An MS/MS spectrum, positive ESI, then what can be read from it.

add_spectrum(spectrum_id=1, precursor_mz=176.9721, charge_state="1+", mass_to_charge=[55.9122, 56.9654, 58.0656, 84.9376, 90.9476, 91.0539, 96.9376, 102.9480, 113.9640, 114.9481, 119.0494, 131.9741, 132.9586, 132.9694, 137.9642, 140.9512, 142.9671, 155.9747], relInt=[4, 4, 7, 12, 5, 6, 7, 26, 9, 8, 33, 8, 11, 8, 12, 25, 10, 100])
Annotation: Reads as inorganic or metal-containing ion. Confidence 0.80. RT 0.1 min.

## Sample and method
Instrument: Q Exactive
Preparation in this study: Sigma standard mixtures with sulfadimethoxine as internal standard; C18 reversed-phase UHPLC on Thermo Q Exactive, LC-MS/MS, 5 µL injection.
Sample metadata: material: Sigma chemical standard mixture; run type: standard; method: C18 reversed-phase UHPLC, Q Exactive, LC-MS/MS
Data set: ONR - Primary - Standards
Tags: metabolomics, ONR, SEED, Standards
